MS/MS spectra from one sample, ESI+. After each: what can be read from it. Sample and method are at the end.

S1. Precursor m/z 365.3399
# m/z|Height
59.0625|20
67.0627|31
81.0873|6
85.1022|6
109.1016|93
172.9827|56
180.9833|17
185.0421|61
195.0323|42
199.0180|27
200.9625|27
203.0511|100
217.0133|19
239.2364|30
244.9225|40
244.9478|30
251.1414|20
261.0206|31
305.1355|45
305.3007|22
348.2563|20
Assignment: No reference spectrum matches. No confident formula. Small ions: 109.1016 C8H13+, 85.1022 C6H13+. Retention time: 225 s.

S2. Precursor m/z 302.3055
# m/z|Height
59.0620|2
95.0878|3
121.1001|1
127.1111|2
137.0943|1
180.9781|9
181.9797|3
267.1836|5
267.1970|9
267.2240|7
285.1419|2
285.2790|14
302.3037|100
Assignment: Tentative composition C18H40NO2+. Retention time: 197 s.

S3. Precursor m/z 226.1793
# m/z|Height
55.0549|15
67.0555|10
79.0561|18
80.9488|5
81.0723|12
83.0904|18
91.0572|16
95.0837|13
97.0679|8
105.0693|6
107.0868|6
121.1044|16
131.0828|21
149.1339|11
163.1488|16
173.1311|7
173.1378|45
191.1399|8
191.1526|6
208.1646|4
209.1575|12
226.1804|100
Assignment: Ion formula C13H24NO2+; adduct and structure open. Another ion of the same compound would help confirm this. Much of the strong signal is not assigned to this ion. Retention time: 204 s.

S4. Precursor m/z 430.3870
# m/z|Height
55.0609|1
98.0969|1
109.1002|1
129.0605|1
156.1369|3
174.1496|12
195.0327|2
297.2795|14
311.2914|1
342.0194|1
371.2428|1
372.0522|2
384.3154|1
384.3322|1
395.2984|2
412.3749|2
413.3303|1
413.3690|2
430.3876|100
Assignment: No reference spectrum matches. Ranked ion formulas (unconfirmed): C25H52NO4+ (score 0.81, explains 39%). The first would be C25H51NO4 as [M+H]+. If C25H52NO4+: main product ions: 297.2795 C19H37O2+, 174.1496 C9H20NO2+, 98.0969 C6H12N+. Retention time: 266 s.

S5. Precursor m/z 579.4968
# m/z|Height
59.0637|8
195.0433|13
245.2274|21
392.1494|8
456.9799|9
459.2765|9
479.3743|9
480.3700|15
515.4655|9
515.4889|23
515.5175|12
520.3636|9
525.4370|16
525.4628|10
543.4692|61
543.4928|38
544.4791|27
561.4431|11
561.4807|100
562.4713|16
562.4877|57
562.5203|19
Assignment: Tentative composition C36H67O5+. Retention time: 267 s.

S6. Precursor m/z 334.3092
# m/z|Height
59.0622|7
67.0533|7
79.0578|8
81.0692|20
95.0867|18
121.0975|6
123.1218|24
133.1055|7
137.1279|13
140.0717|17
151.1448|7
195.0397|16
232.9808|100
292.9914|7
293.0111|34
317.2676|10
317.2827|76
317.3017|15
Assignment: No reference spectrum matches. No confident formula. Small ions: 95.0867 C7H11+. Retention time: 202 s.

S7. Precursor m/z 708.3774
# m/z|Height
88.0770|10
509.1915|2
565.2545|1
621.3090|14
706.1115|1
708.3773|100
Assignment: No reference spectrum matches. Ranked ion formulas (unconfirmed): C33H58NO15+ (score 0.21, explains 91%). Small ions: 88.0770 C4H10NO+. Retention time: 287 s.

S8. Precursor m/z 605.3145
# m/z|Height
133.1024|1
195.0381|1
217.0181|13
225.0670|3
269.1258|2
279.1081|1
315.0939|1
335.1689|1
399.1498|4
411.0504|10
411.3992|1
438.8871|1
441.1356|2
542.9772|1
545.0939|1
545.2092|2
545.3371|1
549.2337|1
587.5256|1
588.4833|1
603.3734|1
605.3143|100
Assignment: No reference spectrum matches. No confident formula. Small ions: 133.1024 C10H13+. Retention time: 285 s.

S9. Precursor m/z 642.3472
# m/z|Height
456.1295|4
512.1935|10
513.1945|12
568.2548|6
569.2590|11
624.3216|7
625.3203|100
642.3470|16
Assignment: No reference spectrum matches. Ranked ion formulas (unconfirmed): C32H52NO12+ (score 0.30, explains 81%). Retention time: 293 s.

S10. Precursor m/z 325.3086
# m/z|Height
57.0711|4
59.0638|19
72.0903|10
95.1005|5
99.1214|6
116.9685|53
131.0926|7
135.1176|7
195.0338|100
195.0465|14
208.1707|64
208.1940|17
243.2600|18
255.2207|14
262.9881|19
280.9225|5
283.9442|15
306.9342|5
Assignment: Tentative composition C21H41O2+. This scan alone may not settle the call. Much of the strong signal is not assigned to this ion. Retention time: 250 s.

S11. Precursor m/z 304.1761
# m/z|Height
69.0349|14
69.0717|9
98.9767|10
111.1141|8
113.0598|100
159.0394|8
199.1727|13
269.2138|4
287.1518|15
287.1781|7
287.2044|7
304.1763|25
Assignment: Tentatively N=C(N)NCCCC1NC(=O)C(Cc2ccccc2)NC1=O or a related isomer (C15H21N5O2, [M+H]+). The call may need more than this one scan. Retention time: 265 s.
Chance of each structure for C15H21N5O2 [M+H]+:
- N=C(N)NCCCC1NC(=O)C(Cc2ccccc2)NC1=O (0.51)
- something else (0.49)
Peaks:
- 113.0598 C6H9O2+
- 287.1518 C15H19N4O2+ (loss of NH3)
- 304.1763 C15H22N5O2+ (precursor)

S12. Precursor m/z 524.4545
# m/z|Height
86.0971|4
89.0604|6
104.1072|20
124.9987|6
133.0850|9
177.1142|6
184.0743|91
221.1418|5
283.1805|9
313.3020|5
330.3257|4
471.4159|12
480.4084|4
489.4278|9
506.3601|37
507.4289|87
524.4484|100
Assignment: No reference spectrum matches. No confident formula. Mass differences fit NH3 to 507.4289. Small ions: 104.1072 C5H14NO+, 89.0604 C4H9O2+. Often a marker: 104.1072 (choline); isomers are possible. Retention time: 217 s.

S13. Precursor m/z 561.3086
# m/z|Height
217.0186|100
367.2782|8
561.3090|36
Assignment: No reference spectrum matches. Ranked ion formulas (unconfirmed): C28H51O7P2+ (score 0.34, explains 78%). Retention time: 198 s.

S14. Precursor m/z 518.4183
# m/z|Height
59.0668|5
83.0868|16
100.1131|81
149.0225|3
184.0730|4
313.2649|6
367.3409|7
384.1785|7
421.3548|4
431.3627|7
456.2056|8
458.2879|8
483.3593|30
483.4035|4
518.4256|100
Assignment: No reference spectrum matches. No confident formula. Small ions: 100.1131 C6H14N+, 83.0868 C6H11+. Retention time: 302 s.

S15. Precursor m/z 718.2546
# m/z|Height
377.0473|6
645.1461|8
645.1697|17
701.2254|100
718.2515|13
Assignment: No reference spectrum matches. Ranked ion formulas (unconfirmed): C35H42F2N3O9S+ (score 0.11, explains 90%). Retention time: 236 s.

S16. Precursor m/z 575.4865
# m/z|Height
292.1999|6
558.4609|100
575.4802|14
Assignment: Tentative composition C34H63N4O3+. Retention time: 303 s.
Peaks:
- 558.4609 C34H60N3O3+ (loss of NH3)

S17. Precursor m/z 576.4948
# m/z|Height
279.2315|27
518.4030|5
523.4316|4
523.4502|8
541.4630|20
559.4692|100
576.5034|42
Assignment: Tentative composition C36H66NO4+. The call may need more than this one scan. Retention time: 263 s.

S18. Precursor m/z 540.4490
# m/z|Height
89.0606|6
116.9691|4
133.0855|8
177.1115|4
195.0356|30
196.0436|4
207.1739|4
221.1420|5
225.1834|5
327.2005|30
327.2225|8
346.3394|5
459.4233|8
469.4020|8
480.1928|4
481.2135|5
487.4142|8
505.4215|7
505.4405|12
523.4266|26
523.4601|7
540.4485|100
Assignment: Tentative composition C28H62NO8+. This scan alone may not settle the call. Retention time: 193 s.

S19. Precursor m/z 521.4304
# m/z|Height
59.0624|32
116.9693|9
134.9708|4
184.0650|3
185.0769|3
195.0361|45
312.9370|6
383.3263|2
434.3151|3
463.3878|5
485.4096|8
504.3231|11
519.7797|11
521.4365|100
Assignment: Tentative composition C31H57N2O4+. Another ion of the same compound would help confirm this. Retention time: 234 s.

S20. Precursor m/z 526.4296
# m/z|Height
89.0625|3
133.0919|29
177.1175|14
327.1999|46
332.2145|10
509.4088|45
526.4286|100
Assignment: Tentative composition C27H60NO8+. The call may need more than this one scan. Retention time: 310 s.

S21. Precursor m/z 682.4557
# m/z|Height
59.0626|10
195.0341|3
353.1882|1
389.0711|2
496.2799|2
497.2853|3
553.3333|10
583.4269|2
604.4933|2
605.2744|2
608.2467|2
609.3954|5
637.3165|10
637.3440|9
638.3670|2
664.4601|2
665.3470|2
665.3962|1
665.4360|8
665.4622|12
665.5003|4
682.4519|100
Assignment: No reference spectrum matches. No confident formula. Mass differences fit NH3 to 665.4360. Retention time: 213 s.

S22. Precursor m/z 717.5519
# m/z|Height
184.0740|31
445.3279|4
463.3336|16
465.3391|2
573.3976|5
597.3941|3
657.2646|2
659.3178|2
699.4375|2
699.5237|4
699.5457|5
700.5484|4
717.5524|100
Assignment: C39H78N2O7P+; most likely C39H77N2O7P as [M+H]+. No structure assigned. Likely class: Sphingolipids. This scan alone may not settle the call. Retention time: 264 s.
Peaks:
- 184.0740 C5H15NO4P+
- 463.3336 C23H48N2O5P+
- 699.5237 C39H74NO7P+•
- 699.5457 C39H76N2O6P+ (loss of H2O)
- 717.5524 C39H78N2O7P+ (precursor)

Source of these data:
Sample origin: Homo sapiens
Sample metadata: clinical group: treatment-resistant depression; time: about 3 weeks, before tenth ECT; treatment: electroconvulsive therapy; material: blood plasma; method: QTOF positive mode
Dataset: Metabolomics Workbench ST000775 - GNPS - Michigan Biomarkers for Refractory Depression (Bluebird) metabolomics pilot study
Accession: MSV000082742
